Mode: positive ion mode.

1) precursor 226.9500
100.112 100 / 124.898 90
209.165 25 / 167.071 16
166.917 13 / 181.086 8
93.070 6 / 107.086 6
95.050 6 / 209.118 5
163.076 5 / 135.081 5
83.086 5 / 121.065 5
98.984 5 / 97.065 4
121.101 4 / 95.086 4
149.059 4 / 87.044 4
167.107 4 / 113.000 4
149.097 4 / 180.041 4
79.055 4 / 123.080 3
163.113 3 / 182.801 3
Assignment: Reads as inorganic or metal-containing ion. A better scan would help confirm this. tR 0.6 min.

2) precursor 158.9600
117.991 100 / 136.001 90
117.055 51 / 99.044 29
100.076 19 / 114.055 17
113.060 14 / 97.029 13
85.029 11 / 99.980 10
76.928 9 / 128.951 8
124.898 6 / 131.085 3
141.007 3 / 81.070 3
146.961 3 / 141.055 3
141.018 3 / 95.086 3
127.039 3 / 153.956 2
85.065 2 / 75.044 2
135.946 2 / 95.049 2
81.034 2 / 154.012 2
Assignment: Reads as inorganic or metal-containing ion. A better scan would help confirm this. tR 0.6 min.

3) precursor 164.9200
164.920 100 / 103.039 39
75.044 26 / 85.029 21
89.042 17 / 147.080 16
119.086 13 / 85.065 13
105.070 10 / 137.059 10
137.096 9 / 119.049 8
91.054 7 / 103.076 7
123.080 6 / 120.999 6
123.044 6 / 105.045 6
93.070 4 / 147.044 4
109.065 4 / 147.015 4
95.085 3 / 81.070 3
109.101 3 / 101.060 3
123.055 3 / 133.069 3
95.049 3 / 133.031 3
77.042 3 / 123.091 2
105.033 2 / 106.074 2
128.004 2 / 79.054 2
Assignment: Formula: undetermined. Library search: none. tR 0.6 min.

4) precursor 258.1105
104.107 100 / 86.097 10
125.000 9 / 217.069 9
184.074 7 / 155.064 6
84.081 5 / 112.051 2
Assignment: By mass alone: 104.107 C5H14NO+, 86.097 C5H12N+. Tentative formulas, best first: C8H21NO6P+, score 0.44; C10H21KNO4+, score 0.09. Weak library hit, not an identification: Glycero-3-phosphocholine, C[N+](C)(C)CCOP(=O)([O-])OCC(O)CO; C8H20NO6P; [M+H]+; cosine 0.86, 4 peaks. tR 0.6 min.

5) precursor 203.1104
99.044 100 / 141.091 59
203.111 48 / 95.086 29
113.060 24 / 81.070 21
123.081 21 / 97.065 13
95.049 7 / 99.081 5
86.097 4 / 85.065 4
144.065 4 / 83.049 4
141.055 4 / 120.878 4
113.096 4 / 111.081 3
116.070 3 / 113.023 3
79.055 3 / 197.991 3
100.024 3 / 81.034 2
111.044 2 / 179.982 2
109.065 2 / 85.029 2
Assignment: Ion formula probably C10H19O2S+. tR 0.7 min.
Annotated peaks: 203.111 = C10H19O2S+ (precursor); 141.091 = C8H13O2+; 123.081 = C8H11O+; 113.060 = C6H9O2+; 99.081 = C6H11O+; 99.044 = C5H7O2+; 97.065 = C6H9O+; 95.086 = C7H11+; 95.049 = C6H7O+; 85.065 = C5H9O+; 81.070 = C6H9+

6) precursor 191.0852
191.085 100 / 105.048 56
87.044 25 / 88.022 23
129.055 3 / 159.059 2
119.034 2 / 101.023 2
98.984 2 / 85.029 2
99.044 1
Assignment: Ion C7H15N2O2S+, likely [M+H]+ of C7H14N2O2S; structure open. tR 0.7 min.
Annotated peaks: 191.085 = C7H15N2O2S+ (precursor); 105.048 = C3H9N2S+; 88.022 = C3H6NS+; 87.044 = C4H7O2+

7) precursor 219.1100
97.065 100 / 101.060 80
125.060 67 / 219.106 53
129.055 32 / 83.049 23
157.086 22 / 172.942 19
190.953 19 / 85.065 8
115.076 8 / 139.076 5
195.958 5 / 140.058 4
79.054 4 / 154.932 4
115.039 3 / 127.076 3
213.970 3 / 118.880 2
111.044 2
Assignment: By mass alone: 157.086 C8H13O3+, 125.060 C7H9O2+, 115.076 C6H11O2+, 101.060 C5H9O2+, 97.065 C6H9O+, 85.065 C5H9O+, 83.049 C5H7O+. Formula: undetermined. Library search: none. tR 0.7 min.

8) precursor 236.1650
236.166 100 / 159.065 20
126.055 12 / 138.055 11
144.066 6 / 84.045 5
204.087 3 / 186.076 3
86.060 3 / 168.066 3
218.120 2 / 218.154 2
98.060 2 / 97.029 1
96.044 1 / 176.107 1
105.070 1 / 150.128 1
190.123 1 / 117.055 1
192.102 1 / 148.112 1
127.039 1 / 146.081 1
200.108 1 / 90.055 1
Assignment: Ion formula probably C14H22NO2+. tR 0.7 min.

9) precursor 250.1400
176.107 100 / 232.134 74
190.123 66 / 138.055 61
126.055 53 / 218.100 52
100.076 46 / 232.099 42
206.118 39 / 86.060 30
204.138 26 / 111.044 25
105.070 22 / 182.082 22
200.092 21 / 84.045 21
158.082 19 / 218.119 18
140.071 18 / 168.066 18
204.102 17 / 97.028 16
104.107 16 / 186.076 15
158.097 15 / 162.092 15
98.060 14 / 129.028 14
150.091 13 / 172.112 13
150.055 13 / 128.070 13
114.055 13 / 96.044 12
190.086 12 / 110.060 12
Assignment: By mass alone: 158.082 C7H12NO3+, 140.071 C7H10NO2+, 128.070 C6H10NO2+, 126.055 C6H8NO2+, 114.055 C5H8NO2+, 111.044 C6H7O2+, 110.060 C6H8NO+, 104.107 C5H14NO+, 100.076 C5H10NO+, 98.060 C5H8NO+, 97.028 C5H5O2+, 96.044 C5H6NO+, 86.060 C4H8NO+, 84.045 C4H6NO+. Formula: undetermined. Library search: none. tR 0.7 min.

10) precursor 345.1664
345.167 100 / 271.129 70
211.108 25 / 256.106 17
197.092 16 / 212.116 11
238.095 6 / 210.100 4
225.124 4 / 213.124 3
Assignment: Ion C15H25N2O7+, likely [M+H]+ of C15H24N2O7; structure open. tR 0.7 min.
Annotated peaks: 345.167 = C15H25N2O7+ (precursor); 271.129 = C12H19N2O5+; 256.106 = C11H16N2O5+•; 225.124 = C11H17N2O3+; 212.116 = C10H16N2O3+•; 211.108 = C10H15N2O3+; 197.092 = C9H13N2O3+

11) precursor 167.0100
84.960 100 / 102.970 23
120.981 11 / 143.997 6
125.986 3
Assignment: Likely calcium adduct ion: CaC3H8N2O2Na+. tR 0.7 min.

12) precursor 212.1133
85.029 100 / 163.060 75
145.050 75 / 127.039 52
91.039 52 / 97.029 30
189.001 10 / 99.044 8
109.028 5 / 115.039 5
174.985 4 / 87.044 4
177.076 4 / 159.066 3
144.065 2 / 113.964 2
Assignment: [M+NH4]+ of C7H14O6; a weak lead is Methyl beta-galactoside, COC1OC(CO)C(O)C(O)C1O or something close to it. Likely class: Organooxygen compounds. tR 0.8 min.
Structure candidates for C7H14O6 [M+NH4]+, most likely first: Methyl beta-galactoside, COC1OC(CO)C(O)C(O)C1O: 51%; 1-(5-hydroxy-4-methoxy-1,3-dioxan-2-yl)ethane-1,2-diol, COC1OC(C(O)CO)OCC1O: 11%; something else: 38%
Annotated peaks: 163.060 = C6H11O5+; 145.050 = C6H9O4+; 127.039 = C6H7O3+; 115.039 = C5H7O3+; 109.028 = C6H5O2+; 99.044 = C5H7O2+; 97.029 = C5H5O2+; 91.039 = C3H7O3+; 85.029 = C4H5O2+

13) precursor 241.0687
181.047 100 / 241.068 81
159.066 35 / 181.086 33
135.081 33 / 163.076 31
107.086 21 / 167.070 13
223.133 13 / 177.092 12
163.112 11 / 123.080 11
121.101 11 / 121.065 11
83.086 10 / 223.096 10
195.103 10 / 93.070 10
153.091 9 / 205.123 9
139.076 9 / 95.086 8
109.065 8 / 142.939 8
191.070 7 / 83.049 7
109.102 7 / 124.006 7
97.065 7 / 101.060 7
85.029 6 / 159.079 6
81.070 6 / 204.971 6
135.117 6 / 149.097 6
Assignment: [M+Na]+ of C9H14O6; a weak lead is triacetin, CC(=O)OCC(COC(C)=O)OC(C)=O or something close to it. tR 0.8 min.
Annotated peaks: 241.068 = C9H14NaO6+ (precursor); 181.047 = C7H10NaO4+; 167.070 = C9H11O3+; 159.066 = C7H11O4+; 139.076 = C8H11O2+; 123.080 = C8H11O+; 121.065 = C8H9O+; 109.065 = C7H9O+; 101.060 = C5H9O2+; 97.065 = C6H9O+; 95.086 = C7H11+; 93.070 = C7H9+; 85.029 = C4H5O2+; 83.086 = C6H11+; 83.049 = C5H7O+; 81.070 = C6H9+

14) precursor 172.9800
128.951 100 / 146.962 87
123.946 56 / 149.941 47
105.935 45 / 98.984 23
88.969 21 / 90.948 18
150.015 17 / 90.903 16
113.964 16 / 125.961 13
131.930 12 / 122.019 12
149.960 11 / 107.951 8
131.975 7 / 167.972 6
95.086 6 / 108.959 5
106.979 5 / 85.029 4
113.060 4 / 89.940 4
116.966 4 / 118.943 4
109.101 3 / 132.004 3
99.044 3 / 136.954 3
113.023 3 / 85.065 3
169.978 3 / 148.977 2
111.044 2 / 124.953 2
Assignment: Reads as inorganic or metal-containing ion. tR 0.8 min.

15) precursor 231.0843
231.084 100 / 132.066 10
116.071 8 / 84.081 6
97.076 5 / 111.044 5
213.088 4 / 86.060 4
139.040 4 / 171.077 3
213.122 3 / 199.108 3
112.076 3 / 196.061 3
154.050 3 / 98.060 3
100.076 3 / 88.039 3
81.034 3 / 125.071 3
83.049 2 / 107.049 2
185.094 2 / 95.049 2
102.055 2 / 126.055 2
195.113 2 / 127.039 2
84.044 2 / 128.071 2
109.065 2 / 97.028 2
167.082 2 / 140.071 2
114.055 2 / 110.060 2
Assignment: By mass alone: 171.077 C7H11N2O3+, 167.082 C8H11N2O2+, 154.050 C7H8NO3+, 140.071 C7H10NO2+, 128.071 C6H10NO2+, 127.039 C6H7O3+, 126.055 C6H8NO2+, 125.071 C6H9N2O+, 114.055 C5H8NO2+, 112.076 C6H10NO+, 110.060 C6H8NO+, 107.049 C7H7O+, 102.055 C4H8NO2+, 100.076 C5H10NO+, 98.060 C5H8NO+, 97.076 C5H9N2+, 97.028 C5H5O2+, 95.049 C6H7O+, 88.039 C3H6NO2+, 86.060 C4H8NO+, 84.081 C5H10N+, 84.044 C4H6NO+, 81.034 C5H5O+. Tentative formulas, best first: C6H11N6O4+, score 0.09. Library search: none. tR 0.9 min.

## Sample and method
Source given for the study: environmental samples
Mass spectrometer: Q Exactive
Sample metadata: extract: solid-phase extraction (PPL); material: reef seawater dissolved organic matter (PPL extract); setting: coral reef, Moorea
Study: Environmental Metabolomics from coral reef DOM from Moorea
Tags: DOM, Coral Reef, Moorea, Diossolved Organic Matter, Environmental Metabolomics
